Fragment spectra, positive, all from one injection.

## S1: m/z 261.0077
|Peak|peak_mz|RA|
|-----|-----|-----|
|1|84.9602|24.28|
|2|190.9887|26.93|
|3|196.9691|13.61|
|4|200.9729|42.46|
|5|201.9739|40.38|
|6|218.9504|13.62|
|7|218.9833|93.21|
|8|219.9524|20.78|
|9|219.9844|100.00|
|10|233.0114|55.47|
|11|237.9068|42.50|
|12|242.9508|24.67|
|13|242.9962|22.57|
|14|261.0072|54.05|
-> Likely inorganic or metal-containing ion. Retention 0.5 min.

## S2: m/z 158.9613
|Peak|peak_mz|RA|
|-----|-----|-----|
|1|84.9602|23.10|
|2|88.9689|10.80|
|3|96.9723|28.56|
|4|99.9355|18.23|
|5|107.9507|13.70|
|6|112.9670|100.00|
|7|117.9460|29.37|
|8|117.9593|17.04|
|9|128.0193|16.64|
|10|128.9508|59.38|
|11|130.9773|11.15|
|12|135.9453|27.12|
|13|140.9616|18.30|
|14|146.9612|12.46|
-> Likely inorganic or metal-containing ion. Retention 0.5 min.

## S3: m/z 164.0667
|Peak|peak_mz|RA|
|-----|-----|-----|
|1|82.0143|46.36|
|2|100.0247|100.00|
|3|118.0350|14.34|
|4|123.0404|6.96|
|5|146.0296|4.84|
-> Likely magnesium adduct ion: MgC6H10N3O+. Retention 0.5 min.

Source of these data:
Organism or sample type: Stachytarpheta cayennensis
MS platform: Q Exactive
Material: plant
Method: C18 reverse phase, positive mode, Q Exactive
Latitude and longitude as deposited: 21.62 N, 158.02 W
Extract: methanol-water (4:1)
Dataset: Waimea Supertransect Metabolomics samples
